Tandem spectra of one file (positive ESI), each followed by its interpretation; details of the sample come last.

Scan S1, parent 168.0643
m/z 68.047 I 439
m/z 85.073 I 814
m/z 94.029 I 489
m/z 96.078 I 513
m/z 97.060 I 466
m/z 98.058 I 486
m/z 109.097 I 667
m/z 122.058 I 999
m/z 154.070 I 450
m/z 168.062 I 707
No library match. Formula: undetermined. Mass differences fit CH2O2 to 122.058. It comes off at 1.6 min.

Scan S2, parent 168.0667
m/z 53.037 I 35 "C4H5+ (loss of C4H5NO3)"
m/z 55.053 I 29 "C4H7+ (loss of C4H3NO3)"
m/z 59.046 I 32
m/z 69.068 I 51
m/z 89.070 I 59
m/z 126.052 I 47
m/z 127.053 I 34
m/z 150.053 I 262 "C8H8NO2+ (loss of H2O)"
m/z 151.053 I 47
m/z 168.063 I 999 "precursor"
Ion C8H10NO3+, likely [M+H]+ of C8H9NO3; structure open. This scan alone may not settle the call. Confidence 0.76. It comes off at 1.5 min.

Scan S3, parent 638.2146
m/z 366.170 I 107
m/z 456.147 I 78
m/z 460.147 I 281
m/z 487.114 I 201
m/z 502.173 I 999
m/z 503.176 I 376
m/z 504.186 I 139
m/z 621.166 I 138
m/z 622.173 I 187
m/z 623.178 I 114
Tentative composition C27H33N7NaO10+. Another ion of the same compound would help confirm this. Confidence 0.55. It comes off at 1.1 min.

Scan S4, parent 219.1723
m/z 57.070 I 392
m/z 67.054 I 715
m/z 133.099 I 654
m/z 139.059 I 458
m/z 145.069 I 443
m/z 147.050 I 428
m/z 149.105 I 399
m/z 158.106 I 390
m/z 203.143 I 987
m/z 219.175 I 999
Tentative composition C15H23O+. Some main peaks are unassigned, so the spectrum may be mixed. It comes off at 1.8 min.

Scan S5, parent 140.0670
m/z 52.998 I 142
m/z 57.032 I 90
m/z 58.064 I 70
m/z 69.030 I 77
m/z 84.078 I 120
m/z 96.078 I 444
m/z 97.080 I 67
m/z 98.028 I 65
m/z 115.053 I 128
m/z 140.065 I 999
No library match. Formula: undetermined. Mass differences fit CO2 to 96.078. Small ions: 58.064 C3H8N+, 57.032 C3H5O+. It comes off at 1.4 min.

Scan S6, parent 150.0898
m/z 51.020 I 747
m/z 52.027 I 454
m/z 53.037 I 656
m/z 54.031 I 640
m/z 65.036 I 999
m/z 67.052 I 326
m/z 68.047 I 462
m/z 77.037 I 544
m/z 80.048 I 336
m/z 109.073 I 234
The ion is C9H12NO+. This scan alone may not settle the call. Some main peaks are unassigned, so the spectrum may be mixed. It comes off at 1.5 min.

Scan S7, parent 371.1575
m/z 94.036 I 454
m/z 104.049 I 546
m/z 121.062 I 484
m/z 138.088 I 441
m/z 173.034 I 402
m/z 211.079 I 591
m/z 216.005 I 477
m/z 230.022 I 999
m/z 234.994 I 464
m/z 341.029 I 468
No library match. Formula: undetermined. It comes off at 1.4 min.

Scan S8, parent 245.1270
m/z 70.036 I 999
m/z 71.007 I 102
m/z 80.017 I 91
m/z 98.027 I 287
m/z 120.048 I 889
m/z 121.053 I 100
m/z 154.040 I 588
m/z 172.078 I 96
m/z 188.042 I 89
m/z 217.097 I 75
Tentative composition C14H17N2O2+. This scan alone may not settle the call. Some main peaks are unassigned, so the spectrum may be mixed. It comes off at 1.3 min.

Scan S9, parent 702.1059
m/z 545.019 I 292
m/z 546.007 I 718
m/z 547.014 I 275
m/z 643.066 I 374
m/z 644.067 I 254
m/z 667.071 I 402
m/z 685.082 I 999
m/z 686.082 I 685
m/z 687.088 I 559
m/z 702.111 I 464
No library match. Tentative formulas, best first: C34H24NO16+ (96% of fragment height); C22H28N3O23+ (96% of fragment height). Mass differences fit NH3 to 685.082, H2O + NH3 to 667.071. It comes off at 1.2 min.

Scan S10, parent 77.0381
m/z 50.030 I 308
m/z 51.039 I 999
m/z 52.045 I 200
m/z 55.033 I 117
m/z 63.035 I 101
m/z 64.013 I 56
The ion is C6H5+. Another ion of the same compound would help confirm this. Some main peaks are unassigned, so the spectrum may be mixed. It comes off at 0.9 min.

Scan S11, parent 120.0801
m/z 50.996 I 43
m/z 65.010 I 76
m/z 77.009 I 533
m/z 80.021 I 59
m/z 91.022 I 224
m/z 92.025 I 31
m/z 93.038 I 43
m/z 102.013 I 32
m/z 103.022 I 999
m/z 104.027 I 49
Tentative composition C8H10N+. Some main peaks are unassigned, so the spectrum may be mixed. It comes off at 1.3 min.

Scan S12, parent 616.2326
m/z 136.995 I 73
m/z 188.069 I 179 "C11H10NO2+"
m/z 276.064 I 50
m/z 293.086 I 55
m/z 344.167 I 138
m/z 429.110 I 139
m/z 480.192 I 999 "C22H30N3O9+ (loss of C5H4N4O)"
m/z 481.191 I 134
m/z 482.197 I 45
m/z 486.129 I 72
Tentative composition C27H34N7O10+. This scan alone may not settle the call. Confidence 0.73. It comes off at 1.2 min.
Chance of each structure for C27H33N7O10 [M+H]+: Heterobactin A, NC(=NCCCC(NC(=O)c1cccc(O)c1O)C(=O)NCC(=O)NC1CCCN(O)C1=O)NC(=O)c1cccc(O)c1O, p=24% | none of these, p=76%

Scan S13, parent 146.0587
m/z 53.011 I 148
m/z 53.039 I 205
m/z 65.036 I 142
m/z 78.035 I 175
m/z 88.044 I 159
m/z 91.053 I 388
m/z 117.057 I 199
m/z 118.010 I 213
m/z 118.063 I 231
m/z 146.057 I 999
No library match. Formula: undetermined. Small ions: 53.039 C4H5+. It comes off at 0.7 min.

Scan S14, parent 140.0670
m/z 53.000 I 66 "CH2NaO+ (loss of C4H9NO)"
m/z 55.933 I 74
m/z 68.049 I 117 "C4H6N+ (loss of CH5NaO2)"
m/z 71.999 I 51
m/z 82.062 I 64 "C3H9NNa+ (loss of C2H2O2)"
m/z 86.059 I 204 "C4H8NO+ (loss of CH3NaO)"
m/z 96.077 I 393 "C4H11NNa+ (loss of CO2)"
m/z 97.080 I 127
m/z 114.056 I 57
m/z 140.067 I 999 "precursor"
Tentative composition C5H11NNaO2+. This scan alone may not settle the call. Confidence 0.84. It comes off at 0.8 min.

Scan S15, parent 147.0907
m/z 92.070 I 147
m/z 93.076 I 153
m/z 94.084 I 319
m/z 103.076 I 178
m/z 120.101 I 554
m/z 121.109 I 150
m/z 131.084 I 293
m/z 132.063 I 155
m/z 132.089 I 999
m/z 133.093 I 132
The ion is C9H11N2+. This scan alone may not settle the call. It comes off at 0.9 min.

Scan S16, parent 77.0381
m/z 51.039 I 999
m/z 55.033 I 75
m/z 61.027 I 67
The ion is C6H5+. Another ion of the same compound would help confirm this. Some main peaks are unassigned, so the spectrum may be mixed. It comes off at 0.9 min.

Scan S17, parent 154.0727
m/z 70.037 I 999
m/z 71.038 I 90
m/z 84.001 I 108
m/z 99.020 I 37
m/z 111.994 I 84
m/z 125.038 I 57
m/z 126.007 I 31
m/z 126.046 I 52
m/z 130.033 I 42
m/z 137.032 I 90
Tentative composition C5H8N5O+. This scan alone may not settle the call. It comes off at 1.3 min.

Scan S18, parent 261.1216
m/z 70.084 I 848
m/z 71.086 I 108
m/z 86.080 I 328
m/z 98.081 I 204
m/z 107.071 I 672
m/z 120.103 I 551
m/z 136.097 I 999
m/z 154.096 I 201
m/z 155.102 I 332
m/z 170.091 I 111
The ion is C14H17N2O3+. This scan alone may not settle the call. It comes off at 0.9 min.

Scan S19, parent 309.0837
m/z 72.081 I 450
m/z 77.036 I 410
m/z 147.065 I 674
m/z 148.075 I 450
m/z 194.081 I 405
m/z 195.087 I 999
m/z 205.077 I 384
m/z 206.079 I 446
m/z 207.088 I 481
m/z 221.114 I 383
Tentative composition C17H13N2O4+. This scan alone may not settle the call. It comes off at 1.6 min.

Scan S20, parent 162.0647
m/z 55.017 I 58 "C3H3O+ (loss of C5H5N3)"
m/z 91.053 I 68 "C7H7+ (loss of CHN3O)"
m/z 94.060 I 72
m/z 97.017 I 67
m/z 120.054 I 999 "C6H6N3+ (loss of C2H2O)"
m/z 121.074 I 77
m/z 135.062 I 67
m/z 137.043 I 62
m/z 144.054 I 92 "C8H6N3+ (loss of H2O)"
m/z 162.063 I 297
Ion C8H8N3O+, likely [M+H]+ of C8H7N3O; structure open. This scan alone may not settle the call. Confidence 0.90. It comes off at 0.8 min.
Chance of each structure for C8H7N3O [M+H]+: 4-Acetylimidazo[4,5-c]pyridine, CC(=O)c1nccc2nc[nH]c12, p=12% | 1-(7H-pyrrolo[2,3-d]pyrimidin-2-yl)ethanone, CC(=O)c1ncc2cc[nH]c2n1, p=5% | none of these, p=83%

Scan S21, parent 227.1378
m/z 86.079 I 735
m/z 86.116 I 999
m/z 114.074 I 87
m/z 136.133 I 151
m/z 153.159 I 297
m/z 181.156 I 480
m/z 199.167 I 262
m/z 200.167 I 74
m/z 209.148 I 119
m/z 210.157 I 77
The ion is C11H19N2O3+. This scan alone may not settle the call. It comes off at 0.9 min.

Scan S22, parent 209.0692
m/z 67.051 I 145
m/z 127.052 I 249
m/z 154.063 I 999 "C11H8N+ (loss of C2HNO)"
m/z 155.063 I 147
m/z 164.046 I 129
m/z 167.060 I 159 "C11H7N2+ (loss of C2H2O)"
m/z 168.060 I 135
m/z 179.060 I 116 "C12H7N2+ (loss of CH2O)"
m/z 181.074 I 498 "C12H9N2+ (loss of CO)"
m/z 182.071 I 162
Ion C13H9N2O+, likely [M+H]+ of C13H8N2O; structure open. Confidence 0.81. It comes off at 1.8 min.

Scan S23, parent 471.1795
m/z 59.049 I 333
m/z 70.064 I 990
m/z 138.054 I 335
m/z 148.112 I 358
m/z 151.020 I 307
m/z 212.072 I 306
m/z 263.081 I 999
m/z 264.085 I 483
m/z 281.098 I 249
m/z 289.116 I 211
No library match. Formula: undetermined. Small ions: 148.112 C10H14N+, 70.064 C4H8N+, 59.049 C3H7O+. Often a marker: 70.064 (proline immonium); isomers are possible. It comes off at 1.7 min.

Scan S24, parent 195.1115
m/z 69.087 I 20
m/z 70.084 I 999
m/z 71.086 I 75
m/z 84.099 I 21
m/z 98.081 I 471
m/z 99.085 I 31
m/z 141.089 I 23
Tentative composition C10H15N2O2+. This scan alone may not settle the call. Some main peaks are unassigned, so the spectrum may be mixed. It comes off at 0.9 min.

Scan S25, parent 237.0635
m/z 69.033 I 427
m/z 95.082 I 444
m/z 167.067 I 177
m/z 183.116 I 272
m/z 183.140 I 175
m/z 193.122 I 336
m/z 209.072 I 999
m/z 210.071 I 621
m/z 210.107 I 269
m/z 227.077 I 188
The ion is C14H9N2O2+. This scan alone may not settle the call. Some main peaks are unassigned, so the spectrum may be mixed. It comes off at 1.8 min.

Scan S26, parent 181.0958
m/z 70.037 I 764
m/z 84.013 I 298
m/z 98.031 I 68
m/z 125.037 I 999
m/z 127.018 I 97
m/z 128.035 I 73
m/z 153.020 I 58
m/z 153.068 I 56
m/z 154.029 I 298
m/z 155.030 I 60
The ion is C9H13N2O2+. This scan alone may not settle the call. Some main peaks are unassigned, so the spectrum may be mixed. It comes off at 1.1 min.

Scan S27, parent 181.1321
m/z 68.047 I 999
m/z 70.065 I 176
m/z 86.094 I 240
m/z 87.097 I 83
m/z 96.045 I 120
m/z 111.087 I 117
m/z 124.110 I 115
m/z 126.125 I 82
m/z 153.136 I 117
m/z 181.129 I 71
The ion is C10H17N2O+. This scan alone may not settle the call. Some main peaks are unassigned, so the spectrum may be mixed. It comes off at 1.0 min.

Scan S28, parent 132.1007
m/z 58.064 I 999 "C3H8N+ (loss of C3H6O2)"
m/z 59.071 I 869
m/z 60.079 I 279
m/z 65.037 I 122
m/z 73.029 I 188 "C3H5O2+ (loss of C3H9N)"
m/z 77.038 I 171
m/z 79.051 I 177
m/z 107.051 I 138
m/z 117.062 I 129
m/z 132.101 I 960 "precursor"
The ion is C6H14NO2+. This scan alone may not settle the call. Confidence 0.98. It comes off at 0.8 min.
Chance of each structure: (2-hydroxy-3-oxopropyl)-trimethylazanium, C[N+](C)(C)CC(O)C=O as [M]+, p=17% | Beta-alanine betaine, C[N+](C)(C)CCC(=O)[O-] as [M+H]+, p=13% | none of these, p=70%

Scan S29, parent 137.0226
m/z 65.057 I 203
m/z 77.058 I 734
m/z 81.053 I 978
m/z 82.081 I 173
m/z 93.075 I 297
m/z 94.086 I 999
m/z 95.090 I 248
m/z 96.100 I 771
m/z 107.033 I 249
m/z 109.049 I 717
Tentative composition C7H5O3+. This scan alone may not settle the call. Some main peaks are unassigned, so the spectrum may be mixed. It comes off at 0.9 min.

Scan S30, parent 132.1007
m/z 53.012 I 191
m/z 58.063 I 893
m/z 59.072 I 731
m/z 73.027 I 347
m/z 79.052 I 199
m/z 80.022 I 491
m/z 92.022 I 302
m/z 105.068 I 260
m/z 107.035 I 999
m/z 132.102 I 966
Ion C6H14NO2+, likely [M+H]+ of C6H13NO2; structure open. It comes off at 1.7 min.

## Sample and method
Sample origin: Antarctic bacteria
MS platform: Agilent QTOF
Medium: YEME
Treatment: sodium nitroprusside (SNP)
Dataset: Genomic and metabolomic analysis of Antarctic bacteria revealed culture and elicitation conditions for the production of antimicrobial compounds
